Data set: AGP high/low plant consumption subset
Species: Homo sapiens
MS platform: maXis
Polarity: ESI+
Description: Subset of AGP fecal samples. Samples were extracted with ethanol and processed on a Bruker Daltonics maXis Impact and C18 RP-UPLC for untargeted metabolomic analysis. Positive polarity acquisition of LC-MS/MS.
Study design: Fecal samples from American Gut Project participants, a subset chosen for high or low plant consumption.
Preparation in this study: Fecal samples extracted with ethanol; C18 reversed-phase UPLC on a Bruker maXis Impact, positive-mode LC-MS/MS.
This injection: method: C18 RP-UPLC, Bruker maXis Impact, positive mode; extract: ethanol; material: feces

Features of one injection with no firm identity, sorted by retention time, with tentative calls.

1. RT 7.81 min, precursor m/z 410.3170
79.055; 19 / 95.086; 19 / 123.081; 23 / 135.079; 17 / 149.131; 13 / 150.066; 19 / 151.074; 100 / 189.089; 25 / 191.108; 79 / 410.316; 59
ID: Low-mass fragments fit 123.081 C8H11O+, 95.086 C7H11+, 79.055 C6H7+. Formula: undetermined. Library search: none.

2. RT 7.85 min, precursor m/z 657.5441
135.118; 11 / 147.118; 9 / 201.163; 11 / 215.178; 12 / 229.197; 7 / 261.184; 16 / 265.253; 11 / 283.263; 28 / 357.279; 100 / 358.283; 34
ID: Fragments: 357.279 C24H37O2+, 283.263 C18H35O2+, 261.184 C17H25O2+, 135.118 C10H15+. C42H73O5+; most likely C42H72O5 as [M+H]+. No structure assigned. Class: Steroids and steroid derivatives. Estimated probability 0.89.
Possible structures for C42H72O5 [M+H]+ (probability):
CCCCCCCCC=CCCCCCCCC(=O)OC1CCC2(C)C(CCC3C2CC(O)C2(C)C(C(C)CCC(=O)O)CCC32)C1 0.30
CCCCCCCCC=CCCCCCCCC(=O)OC1CCC2(C)C(C1)CC(O)C1C2CCC2(C)C(C(C)CCC(=O)O)CCC12 (in silico) 0.07
other 0.63

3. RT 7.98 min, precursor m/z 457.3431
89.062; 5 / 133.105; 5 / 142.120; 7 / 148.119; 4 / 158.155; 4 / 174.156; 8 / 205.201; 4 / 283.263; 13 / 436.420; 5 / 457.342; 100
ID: Low-mass fragments fit 158.155 C9H20NO+. Formula: undetermined. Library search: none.

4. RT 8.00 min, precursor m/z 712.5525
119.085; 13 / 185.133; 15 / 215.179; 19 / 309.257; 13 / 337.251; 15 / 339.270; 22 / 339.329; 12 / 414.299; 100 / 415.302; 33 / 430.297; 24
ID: Assigned ions: 430.297 C26H40NO4+, 339.270 C24H35O+. Best ion formula, uncertain: C44H74NO6+. Estimated probability 0.57.
Possible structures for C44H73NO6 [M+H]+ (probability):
CCCCCC=CCC=CCCCCCCCC(=O)OC1CCC2(C)C(CCC3C2CC(O)C2(C)C(C(C)CCC(=O)NCC(=O)O)CCC32)C1 0.14
other 0.86

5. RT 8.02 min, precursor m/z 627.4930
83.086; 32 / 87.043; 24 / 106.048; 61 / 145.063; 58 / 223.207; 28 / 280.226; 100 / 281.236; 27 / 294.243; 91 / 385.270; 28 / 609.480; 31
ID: Composition C35H67N2O7+; not identified further. A better scan would help confirm this.

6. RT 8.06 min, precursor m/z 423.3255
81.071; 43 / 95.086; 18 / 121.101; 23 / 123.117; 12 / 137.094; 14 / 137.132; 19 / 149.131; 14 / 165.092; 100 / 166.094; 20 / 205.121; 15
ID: Best ion formula, uncertain: C29H43O2+. A better scan would help confirm this. Estimated probability 0.72.
Possible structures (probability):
Vatiquinone, CC(C)=CCCC(C)=CCCC(C)=CCCC(C)(O)CCC1=C(C)C(=O)C(C)=C(C)C1=O as [M+H-H2O]+ 0.29
CC(C)=CCCC(C)=CC=CC(C)=CCCC1(C)CCc2c(C)c(O)c(C)c(C)c2O1 as [M+H]+ 0.04
other 0.67

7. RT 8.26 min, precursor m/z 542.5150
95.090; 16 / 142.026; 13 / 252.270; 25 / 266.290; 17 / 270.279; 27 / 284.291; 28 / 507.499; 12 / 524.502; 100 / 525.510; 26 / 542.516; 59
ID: Composition C33H68NO4+; not identified further.

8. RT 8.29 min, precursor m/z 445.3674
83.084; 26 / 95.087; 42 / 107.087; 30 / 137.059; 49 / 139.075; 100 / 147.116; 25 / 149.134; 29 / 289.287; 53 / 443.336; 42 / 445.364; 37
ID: Fragments: 147.116 C11H15+, 137.059 C8H9O2+, 107.087 C8H11+. Best ion formula, uncertain: C29H49O3+.
